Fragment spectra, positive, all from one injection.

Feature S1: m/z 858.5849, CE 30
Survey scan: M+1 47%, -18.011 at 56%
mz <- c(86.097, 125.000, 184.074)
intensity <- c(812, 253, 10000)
annotation <- c("C5H12N+", NA, "C5H15NO4P+")
Result: Best ion formula, uncertain: C46H85NO11P+. Observed at 2.2 min.

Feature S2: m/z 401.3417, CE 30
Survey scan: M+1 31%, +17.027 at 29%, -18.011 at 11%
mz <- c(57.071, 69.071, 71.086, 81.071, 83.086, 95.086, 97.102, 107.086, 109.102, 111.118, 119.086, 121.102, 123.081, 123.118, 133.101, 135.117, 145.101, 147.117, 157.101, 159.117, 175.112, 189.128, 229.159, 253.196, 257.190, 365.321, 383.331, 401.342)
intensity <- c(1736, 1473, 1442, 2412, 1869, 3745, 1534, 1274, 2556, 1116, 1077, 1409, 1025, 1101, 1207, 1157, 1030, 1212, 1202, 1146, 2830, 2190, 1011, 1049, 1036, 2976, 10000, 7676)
annotation <- c("C4H9+", "C5H9+", "C5H11+", "C6H9+", "C6H11+", "C7H11+", "C7H13+", "C8H11+", "C8H13+", "C8H15+", "C9H11+", "C9H13+", "C8H11O+", "C9H15+", "C10H13+", NA, "C11H13+", "C11H15+", NA, NA, NA, NA, "C16H21O+ (loss of C11H24O)", NA, NA, "C27H41+ (loss of 2 H2O)", NA, "C27H45O2+ (precursor)")
Result: Likely formula C27H44O2 ([M+H]+, ion C27H45O2+). Observed at 2.3 min.
Ranked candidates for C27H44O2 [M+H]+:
- 0.15 CC(C)CCCC(C)C1CCC2C3CC(O)C4=CC(=O)CCC4(C)C3CCC12C
- 0.08 CC(C)CCCC(C)C1CCC2C3CCC45OC4C(=O)CCC5(C)C3CCC12C
- 0.07 CC(C)CCCC(C)C1CCC2C3C(O)CC4=CCC(=O)CC4(C)C3CCC12C
- 0.70 not listed

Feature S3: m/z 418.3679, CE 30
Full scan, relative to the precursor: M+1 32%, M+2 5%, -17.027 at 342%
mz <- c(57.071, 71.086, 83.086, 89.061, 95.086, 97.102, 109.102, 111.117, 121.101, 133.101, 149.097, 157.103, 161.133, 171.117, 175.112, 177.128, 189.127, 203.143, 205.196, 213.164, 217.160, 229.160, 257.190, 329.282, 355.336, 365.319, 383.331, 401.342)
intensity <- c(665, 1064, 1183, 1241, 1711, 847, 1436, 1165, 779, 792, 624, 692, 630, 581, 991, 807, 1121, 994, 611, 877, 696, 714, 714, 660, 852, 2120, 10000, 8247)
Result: Ion formula C27H48NO2+; adduct and structure open. A better scan would help confirm this. Observed at 2.3 min.

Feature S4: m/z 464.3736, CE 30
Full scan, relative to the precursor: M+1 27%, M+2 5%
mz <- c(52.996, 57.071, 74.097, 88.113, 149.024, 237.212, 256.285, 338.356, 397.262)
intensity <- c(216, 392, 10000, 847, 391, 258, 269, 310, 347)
annotation <- c(NA, NA, "C4H12N+", "C5H14N+", NA, NA, NA, NA, NA)
Result: Best ion formula, uncertain: C28H50NO4+. Observed at 2.3 min.

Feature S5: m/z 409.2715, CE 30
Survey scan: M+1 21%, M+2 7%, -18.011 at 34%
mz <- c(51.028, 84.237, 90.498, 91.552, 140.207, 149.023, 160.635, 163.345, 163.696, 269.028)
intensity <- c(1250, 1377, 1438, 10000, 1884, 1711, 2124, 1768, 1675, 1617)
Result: Ion formula C22H42KO4+; adduct and structure open. Another ion of the same compound would help confirm this. Some main peaks are unassigned, so the spectrum may be mixed. Observed at 2.3 min.

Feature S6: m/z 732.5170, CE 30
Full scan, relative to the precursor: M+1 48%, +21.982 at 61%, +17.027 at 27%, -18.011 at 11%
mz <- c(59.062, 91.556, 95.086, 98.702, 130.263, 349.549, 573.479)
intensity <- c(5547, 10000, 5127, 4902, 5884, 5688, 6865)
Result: Best ion formula, uncertain: C39H75NO9P+. A better scan would help confirm this. Some main peaks are unassigned, so the spectrum may be mixed. Observed at 2.3 min.

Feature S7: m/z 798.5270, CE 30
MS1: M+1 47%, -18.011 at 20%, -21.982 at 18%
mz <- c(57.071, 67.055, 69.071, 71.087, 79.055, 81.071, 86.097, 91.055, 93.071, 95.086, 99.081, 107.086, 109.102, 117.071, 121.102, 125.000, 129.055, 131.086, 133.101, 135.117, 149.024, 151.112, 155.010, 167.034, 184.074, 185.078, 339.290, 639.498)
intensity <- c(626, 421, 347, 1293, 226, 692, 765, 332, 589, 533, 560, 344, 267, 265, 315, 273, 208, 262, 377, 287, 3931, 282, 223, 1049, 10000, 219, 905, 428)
annotation <- c("C4H9+", "C5H7+", NA, "C5H11+", NA, "C6H9+", "C5H12N+", NA, "C7H9+", "C7H11+", "C6H11O+", NA, NA, NA, NA, NA, NA, NA, NA, NA, "C8H5O3+", NA, NA, "C8H7O4+", "C5H15NO4P+", NA, "C21H39O3+", "C34H72O8P+ (loss of C9H5NO2)")
Result: Probably PS 37:4, C43H76NO10P, as [M+H]+. Observed at 2.2 min.

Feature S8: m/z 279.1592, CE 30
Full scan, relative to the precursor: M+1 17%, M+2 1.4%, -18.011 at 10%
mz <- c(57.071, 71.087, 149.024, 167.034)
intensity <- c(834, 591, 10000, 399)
annotation <- c("C4H9+", "C5H11+", "C8H5O3+ (loss of C8H18O)", NA)
Result: Tentatively MEHP, CCCCC(CC)COC(=O)c1ccccc1C(=O)O or a related isomer (C16H22O4, [M+H]+). Likely class: Benzene and substituted derivatives. Observed at 2.3 min.
Ranked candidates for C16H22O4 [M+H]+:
- 0.50 MEHP, CCCCC(CC)COC(=O)c1ccccc1C(=O)O
- 0.04 Octyl hydrogen phthalate, CCCCCCCCOC(=O)c1ccccc1C(=O)O
- 0.46 not listed

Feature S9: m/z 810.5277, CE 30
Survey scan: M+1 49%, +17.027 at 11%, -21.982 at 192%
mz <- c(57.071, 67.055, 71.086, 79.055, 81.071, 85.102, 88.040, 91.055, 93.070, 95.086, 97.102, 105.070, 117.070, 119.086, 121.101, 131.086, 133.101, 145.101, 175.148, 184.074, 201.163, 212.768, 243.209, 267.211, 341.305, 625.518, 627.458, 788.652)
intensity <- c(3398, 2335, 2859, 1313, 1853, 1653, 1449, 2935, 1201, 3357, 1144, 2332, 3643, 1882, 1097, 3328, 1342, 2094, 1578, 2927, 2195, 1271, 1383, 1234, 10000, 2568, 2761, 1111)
annotation <- c("C4H9+", "C5H7+", "C5H11+", "C6H7+", "C6H9+", "C6H13+", "C3H6NO2+", "C7H7+", "C7H9+", "C7H11+", "C7H13+", "C8H9+", "C9H9+", "C9H11+", "C9H13+", "C10H11+", NA, "C11H13+", "C13H19+", NA, NA, NA, NA, NA, NA, NA, NA, NA)
Result: Ion formula C42H78NNaO10P+; adduct and structure open. Another ion of the same compound would help confirm this. Observed at 2.2 min.

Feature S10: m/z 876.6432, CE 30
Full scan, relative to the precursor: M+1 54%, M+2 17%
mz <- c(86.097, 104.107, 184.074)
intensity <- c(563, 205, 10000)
annotation <- c("C5H12N+", NA, "C5H15NO4P+")
Result: Best ion formula, uncertain: C51H91NO8P+. Observed at 2.3 min.

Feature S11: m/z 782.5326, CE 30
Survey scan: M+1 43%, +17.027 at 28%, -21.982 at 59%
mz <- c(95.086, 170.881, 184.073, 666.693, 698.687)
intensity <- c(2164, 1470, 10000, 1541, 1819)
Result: Best ion formula, uncertain: C43H77NO9P+. Observed at 2.3 min.

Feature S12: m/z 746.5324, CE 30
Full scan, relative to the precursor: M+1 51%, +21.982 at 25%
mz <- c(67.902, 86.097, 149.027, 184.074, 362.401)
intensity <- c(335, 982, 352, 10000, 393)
annotation <- c(NA, "C5H12N+", NA, "C5H15NO4P+", NA)
Result: Probably PC 32:2;O, C40H76NO9P, as [M+H]+. Observed at 2.3 min.

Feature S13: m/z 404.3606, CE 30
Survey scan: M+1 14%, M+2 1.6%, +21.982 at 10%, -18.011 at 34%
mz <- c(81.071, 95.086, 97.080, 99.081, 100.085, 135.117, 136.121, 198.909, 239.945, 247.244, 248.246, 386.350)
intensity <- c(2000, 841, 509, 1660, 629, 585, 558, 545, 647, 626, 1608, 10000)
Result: Unassigned. Observed at 2.3 min.

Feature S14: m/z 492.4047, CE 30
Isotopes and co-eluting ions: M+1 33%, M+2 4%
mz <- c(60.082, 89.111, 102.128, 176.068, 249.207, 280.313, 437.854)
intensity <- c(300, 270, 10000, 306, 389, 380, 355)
annotation <- c(NA, NA, "C6H16N+", NA, NA, NA, NA)
Result: Best ion formula, uncertain: C30H54NO4+. Observed at 2.3 min.

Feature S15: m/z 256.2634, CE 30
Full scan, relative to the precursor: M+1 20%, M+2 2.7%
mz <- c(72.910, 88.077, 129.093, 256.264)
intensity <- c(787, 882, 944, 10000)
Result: Best ion formula, uncertain: C16H34NO+. Observed at 2.3 min.

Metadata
Organism: Homo sapiens
Acquired on: Thermo Q Exactive Orbitrap
Method: reversed-phase C18, positive mode
Extract: methanol
Clinical group: healthy control
Material: whole blood
Sample metadata: sample source: Whole blood; chromatography: Reversed phase; Phenomenex Kinetex C18 (30 x 2.1mm,1.7um)
Dataset: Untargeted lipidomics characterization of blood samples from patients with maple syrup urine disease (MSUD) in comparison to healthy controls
